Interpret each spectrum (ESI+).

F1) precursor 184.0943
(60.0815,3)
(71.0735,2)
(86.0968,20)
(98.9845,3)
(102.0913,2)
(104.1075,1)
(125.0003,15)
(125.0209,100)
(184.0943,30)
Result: Tentatively Carnitine, C[N+](C)(C)CC(O)CC(=O)O (C7H15NO3, [M+Na]+). RT = 17 s.
Peaks:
  86.0968 = C5H12N+ (C2H3NaO3 lost)
  125.0209 = C4H6NaO3+ (C3H9N lost)
  184.0943 = precursor
Chance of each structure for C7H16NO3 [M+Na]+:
  Carnitine, C[N+](C)(C)CC(O)CC(=O)O, p=0.64
  none of these, p=0.36

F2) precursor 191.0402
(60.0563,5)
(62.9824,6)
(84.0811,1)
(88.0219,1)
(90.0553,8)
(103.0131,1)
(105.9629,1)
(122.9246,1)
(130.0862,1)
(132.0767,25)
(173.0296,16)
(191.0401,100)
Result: Mass differences fit H2O to 173.0296. No formula scored well. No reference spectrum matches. RT = 17 s

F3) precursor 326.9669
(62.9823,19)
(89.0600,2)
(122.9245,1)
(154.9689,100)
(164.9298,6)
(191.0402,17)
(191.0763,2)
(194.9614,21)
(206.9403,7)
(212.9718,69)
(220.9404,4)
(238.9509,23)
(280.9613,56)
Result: Reads as inorganic or metal-containing ion. RT = 17 s

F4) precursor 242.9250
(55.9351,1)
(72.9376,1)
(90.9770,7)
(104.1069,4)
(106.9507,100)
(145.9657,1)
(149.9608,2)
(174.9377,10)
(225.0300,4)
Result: Reads as inorganic or metal-containing ion. RT = 17 s

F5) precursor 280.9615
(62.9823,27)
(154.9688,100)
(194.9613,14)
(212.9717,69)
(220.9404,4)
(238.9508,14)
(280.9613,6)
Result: Reads as inorganic or metal-containing ion. RT = 18 s

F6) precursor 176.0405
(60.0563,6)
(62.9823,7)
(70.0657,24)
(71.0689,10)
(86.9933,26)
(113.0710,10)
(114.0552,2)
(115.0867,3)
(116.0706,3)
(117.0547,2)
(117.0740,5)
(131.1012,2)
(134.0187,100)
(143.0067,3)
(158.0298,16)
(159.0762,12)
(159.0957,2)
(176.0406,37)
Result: Mass differences fit H2O to 158.0298. No formula scored well. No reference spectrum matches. RT = 19 s

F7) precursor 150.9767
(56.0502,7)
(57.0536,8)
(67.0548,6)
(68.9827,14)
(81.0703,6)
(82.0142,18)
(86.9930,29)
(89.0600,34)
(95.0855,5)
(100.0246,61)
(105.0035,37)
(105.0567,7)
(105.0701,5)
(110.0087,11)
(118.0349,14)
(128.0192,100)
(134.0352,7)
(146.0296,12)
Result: No formula scored well. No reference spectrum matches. RT = 19 s

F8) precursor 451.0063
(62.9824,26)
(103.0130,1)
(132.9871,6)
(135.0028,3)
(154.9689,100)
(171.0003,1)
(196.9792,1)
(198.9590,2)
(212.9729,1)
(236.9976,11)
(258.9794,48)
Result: Reads as inorganic or metal-containing ion. RT = 19 s

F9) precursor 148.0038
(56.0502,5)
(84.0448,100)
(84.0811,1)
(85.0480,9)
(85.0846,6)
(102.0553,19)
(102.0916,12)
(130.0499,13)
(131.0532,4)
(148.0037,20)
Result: Composition C2H7NNaO3S+; not identified further. Another ion of the same compound would help confirm this. Much of the strong signal is not assigned to this ion. RT = 20 s

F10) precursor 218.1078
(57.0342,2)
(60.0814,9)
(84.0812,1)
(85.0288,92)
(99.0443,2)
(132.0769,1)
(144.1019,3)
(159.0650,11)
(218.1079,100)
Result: Low-mass fragments fit 60.0814 C3H10N+. No formula scored well. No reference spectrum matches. RT = 21 s

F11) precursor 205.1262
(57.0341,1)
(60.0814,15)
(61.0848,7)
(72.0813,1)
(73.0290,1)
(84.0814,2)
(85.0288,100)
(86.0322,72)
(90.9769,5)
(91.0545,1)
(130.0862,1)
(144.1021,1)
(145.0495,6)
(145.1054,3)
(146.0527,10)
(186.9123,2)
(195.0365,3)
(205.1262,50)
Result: Composition C9H18NO4+; not identified further. Class: Carboxylic acids and derivatives. The selected precursor is its M+1 isotope peak. RT = 22 s

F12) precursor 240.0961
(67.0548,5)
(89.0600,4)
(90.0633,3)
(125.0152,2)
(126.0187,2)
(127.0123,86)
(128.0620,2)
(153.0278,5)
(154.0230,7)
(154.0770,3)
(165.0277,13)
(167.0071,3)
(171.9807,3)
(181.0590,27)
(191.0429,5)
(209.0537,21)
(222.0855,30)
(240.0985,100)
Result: Best ion formula, uncertain: C13H17ClNO+. The selected precursor is its M+2 isotope peak. RT = 22 s

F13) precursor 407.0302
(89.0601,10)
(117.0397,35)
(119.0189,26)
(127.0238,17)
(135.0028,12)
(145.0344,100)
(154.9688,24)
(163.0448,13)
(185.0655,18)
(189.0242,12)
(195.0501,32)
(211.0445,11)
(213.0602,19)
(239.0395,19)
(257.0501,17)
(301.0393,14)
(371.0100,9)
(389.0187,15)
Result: Low-mass fragments fit 89.0601 C4H9O2+. No formula scored well. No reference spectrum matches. RT = 24 s

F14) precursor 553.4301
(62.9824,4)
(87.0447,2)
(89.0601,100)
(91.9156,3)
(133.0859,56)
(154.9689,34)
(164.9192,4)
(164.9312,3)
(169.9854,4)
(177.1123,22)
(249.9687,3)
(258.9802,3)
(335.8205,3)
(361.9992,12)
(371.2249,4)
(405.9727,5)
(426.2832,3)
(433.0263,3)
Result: Best ion formula, uncertain: C29H61O9+. Another ion of the same compound would help confirm this. RT = 25 s.
Peaks:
  89.0601 = C4H9O2+

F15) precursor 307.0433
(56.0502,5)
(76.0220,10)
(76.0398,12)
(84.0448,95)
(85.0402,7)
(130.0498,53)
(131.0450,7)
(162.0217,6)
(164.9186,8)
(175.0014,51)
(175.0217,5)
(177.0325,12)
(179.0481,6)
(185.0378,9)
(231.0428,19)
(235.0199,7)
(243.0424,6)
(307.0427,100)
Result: Mass differences fit C5H8O4 to 175.0014. Low-mass fragments fit 130.0498 C5H8NO3+, 85.0402 C3H5N2O+, 84.0448 C4H6NO+, 76.0398 C2H6NO2+. Often a marker: 84.0448 (glutamate or glutamine fragment); isomers are possible. Tentative formulas, best first: C8H12N4O7P+, score 0.35. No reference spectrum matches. RT = 26 s

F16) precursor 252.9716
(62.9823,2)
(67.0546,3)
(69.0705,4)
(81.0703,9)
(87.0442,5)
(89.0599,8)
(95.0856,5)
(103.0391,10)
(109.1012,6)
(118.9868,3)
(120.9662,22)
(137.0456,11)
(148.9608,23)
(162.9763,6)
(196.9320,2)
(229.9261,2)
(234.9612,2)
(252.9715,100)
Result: Composition C4H7NaO9P+; not identified further. This scan alone may not settle the call. RT = 27 s

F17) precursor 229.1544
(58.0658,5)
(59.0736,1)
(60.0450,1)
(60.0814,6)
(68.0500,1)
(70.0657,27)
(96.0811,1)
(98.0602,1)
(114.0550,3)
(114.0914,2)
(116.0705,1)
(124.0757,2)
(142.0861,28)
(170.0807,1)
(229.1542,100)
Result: [M]+ of C11H21N2O3, probably Tmap, CC(C(=O)N1CCCC1C(=O)[O-])[N+](C)(C)C. Class: Carboxylic acids and derivatives. RT = 28 s.
Peaks:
  58.0658 = C3H8N+ (C8H13NO3 lost)
  60.0814 = C3H10N+ protonated trimethylamine
  70.0657 = C4H8N+ pyrrolinium (proline/pyrrolidine immonium)
  114.0550 = C5H8NO2+ (C6H13NO lost)
  114.0914 = C6H12NO+ (C5H9NO2 lost)
  124.0757 = C7H10NO+ (C4H11NO2 lost)
  142.0861 = C7H12NO2+ (C4H9NO lost)
  229.1542 = precursor
Chance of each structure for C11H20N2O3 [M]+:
  Tmap, CC(C(=O)N1CCCC1C(=O)[O-])[N+](C)(C)C, p=0.70
  none of these, p=0.30

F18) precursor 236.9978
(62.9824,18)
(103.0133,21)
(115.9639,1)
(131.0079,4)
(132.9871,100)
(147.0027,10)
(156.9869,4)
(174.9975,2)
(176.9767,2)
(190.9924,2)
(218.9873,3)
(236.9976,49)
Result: Tentative formulas, best first: C7H10O5PS+, score 0.40; C8H10ClO4S+, score 0.11. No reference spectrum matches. RT = 28 s

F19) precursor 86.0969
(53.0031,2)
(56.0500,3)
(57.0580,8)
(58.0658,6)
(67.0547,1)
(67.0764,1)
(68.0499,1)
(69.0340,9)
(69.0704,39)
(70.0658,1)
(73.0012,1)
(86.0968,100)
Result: Ion C5H12N+, likely [M+H]+ of C5H11N; structure open. RT = 28 s.
Peaks:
  56.0500 = C3H6N+ (C2H6 lost)
  58.0658 = C3H8N+ (C2H4 lost)
  69.0704 = C5H9+ (NH3 lost)
  86.0968 = precursor

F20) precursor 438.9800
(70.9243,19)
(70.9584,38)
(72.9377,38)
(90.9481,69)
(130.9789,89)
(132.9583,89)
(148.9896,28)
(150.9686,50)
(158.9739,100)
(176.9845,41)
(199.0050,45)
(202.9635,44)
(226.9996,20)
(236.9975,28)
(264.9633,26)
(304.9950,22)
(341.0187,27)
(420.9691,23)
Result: Reads as inorganic or metal-containing ion. RT = 29 s

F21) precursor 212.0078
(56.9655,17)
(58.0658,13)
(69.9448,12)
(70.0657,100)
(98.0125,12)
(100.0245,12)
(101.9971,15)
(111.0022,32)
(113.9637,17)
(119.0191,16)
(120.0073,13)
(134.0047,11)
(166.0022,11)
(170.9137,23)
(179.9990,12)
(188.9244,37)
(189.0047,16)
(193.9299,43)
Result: Mass differences fit CH2O2 to 166.0022. No formula scored well. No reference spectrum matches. RT = 29 s

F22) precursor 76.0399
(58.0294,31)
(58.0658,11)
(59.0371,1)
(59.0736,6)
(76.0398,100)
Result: Best ion formula, uncertain: C2H6NO2+. RT = 30 s.
Peaks:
  58.0294 = C2H4NO+ (H2O lost)
  76.0398 = precursor
Chance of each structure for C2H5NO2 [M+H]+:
  Glycine, NCC(=O)O, p=0.18
  2-hydroxyacetamide, NC(=O)CO, p=0.10
  2-aminooxiran-2-ol, NC1(O)CO1, p=0.05
  3-aminooxiran-2-ol, NC1OC1O, p=0.04
  Acetohydroxamic acid, CC(=O)NO, p=0.04
  none of these, p=0.59

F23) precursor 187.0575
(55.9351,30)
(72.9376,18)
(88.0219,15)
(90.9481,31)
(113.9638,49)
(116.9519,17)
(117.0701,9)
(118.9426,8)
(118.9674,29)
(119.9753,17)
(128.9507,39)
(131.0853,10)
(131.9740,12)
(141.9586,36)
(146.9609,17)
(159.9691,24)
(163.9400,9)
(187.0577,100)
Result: Reads as inorganic or metal-containing ion. This scan alone may not settle the call. RT = 30 s

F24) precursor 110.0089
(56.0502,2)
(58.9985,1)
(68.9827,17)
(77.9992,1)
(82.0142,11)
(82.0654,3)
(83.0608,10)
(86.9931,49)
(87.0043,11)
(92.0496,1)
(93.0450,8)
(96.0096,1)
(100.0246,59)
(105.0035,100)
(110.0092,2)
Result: Reads as magnesium adduct ion (MgC3H4NO2+). RT = 31 s

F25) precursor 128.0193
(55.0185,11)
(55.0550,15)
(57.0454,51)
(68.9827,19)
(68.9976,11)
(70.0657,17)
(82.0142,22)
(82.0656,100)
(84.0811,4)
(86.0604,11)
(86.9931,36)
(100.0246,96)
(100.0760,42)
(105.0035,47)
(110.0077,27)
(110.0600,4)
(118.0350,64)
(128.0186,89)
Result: Reads as magnesium adduct ion (MgC3H6NO3+). RT = 33 s

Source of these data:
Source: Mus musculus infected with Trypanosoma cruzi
Mass spectrometer: q-exactive plus
Health: chronic Chagas disease
Treatment: Trypanosoma cruzi infection
Material: left ventricle, inner wall
Dataset: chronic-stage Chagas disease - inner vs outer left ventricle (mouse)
Keywords: Chagas disease, chronic-stage, mouse model, chemical cartography, left ventricle, spatial mapping
MassIVE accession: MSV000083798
